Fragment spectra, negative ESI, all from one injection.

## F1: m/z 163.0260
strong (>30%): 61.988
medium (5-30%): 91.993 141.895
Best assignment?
Tentative composition C6H3N4O2-. The spectrum may be mixed. Retention 1307 s. CE 53.

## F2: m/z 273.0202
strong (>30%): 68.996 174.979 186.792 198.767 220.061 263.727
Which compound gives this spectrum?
Reads as inorganic or metal-containing ion. Retention 934 s. CE 53.

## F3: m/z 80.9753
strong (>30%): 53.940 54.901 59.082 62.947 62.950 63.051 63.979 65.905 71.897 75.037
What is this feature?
Reads as inorganic or metal-containing ion. Retention 904 s. CE 53.

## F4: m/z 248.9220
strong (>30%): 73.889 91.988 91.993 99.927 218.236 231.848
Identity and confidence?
Reads as inorganic or metal-containing ion. Retention 1037 s. CE 53.

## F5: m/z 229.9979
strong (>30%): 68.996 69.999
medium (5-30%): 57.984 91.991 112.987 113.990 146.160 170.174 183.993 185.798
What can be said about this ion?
Tentative composition C4H3F6O4-. What was isolated is the M+1 isotope of that ion. Retention 1577 s. CE 53.

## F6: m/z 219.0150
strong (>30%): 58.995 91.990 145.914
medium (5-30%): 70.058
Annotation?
Tentative composition C7H7O8-. Another ion of the same compound would help confirm this. Retention 358 s. CE 53.

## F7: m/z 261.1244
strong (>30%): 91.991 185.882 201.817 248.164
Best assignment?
Tentative composition C14H17N2O3-. Much of the strong signal is not assigned to this ion. Retention 505 s. CE 53.

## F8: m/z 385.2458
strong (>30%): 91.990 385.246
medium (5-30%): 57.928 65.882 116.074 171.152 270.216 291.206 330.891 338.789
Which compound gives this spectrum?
Candidate ion formulas, none certain: C18H33N4O5- (score 0.13, explains 31%). Retention 492 s. CE 53.

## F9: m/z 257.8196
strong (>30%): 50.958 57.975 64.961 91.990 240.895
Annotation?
Reads as inorganic or metal-containing ion. Retention 1980 s. CE 53.

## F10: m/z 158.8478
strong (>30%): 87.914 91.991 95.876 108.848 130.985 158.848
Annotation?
Reads as inorganic or metal-containing ion. Retention 1204 s. CE 53.

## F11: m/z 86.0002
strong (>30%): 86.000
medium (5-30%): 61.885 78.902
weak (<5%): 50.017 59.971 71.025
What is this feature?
Reads as inorganic or metal-containing ion. Retention 1898 s. CE 53.

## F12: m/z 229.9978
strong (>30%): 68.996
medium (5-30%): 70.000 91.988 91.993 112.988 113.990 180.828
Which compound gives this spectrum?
Tentative composition C4H3F6O4-. What was isolated is the M+1 isotope of that ion. Retention 1117 s. CE 53.

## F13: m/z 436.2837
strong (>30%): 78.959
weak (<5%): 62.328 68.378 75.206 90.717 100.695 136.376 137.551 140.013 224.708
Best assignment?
Tentative composition C21H43NO6P-. A better scan would help confirm this. Retention 462 s. CE 53.

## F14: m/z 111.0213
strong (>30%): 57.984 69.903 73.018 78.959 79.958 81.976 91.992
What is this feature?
Reads as inorganic or metal-containing ion. The spectrum may be mixed. Retention 1886 s. CE 53.

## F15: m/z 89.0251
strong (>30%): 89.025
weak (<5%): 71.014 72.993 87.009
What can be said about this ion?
Likely formula C3H6O3 ([M-H]-, ion C3H5O3-). Retention 1059 s. CE 53.
Possible structures for C3H6O3 [M-H]- (probability): 0.24 Lactic acid, CC(O)C(=O)O | 0.08 1,1-dihydroxypropan-2-one, CC(=O)C(O)O | 0.06 Dihydroxyacetone, O=C(CO)CO | 0.05 prop-2-ene-1,1,2-triol, C=C(O)C(O)O | 0.04 3,3-dihydroxypropanal, O=CCC(O)O | 0.53 none of these

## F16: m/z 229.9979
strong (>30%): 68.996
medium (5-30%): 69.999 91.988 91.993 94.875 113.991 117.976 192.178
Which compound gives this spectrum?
Tentative composition C4H3F6O4-. What was isolated is the M+1 isotope of that ion. Retention 966 s. CE 53.

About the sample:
Mass spectrometer: Thermo Q Exactive Orbitrap
Run details: run type: pooled QC; sample source: Quality Control; treatment group: Quality Control; chromatography: HILIC; Merck SeQuant ZIC-HILIC (150 x 2.1 mm, 5 µm); material: Duodenum
Data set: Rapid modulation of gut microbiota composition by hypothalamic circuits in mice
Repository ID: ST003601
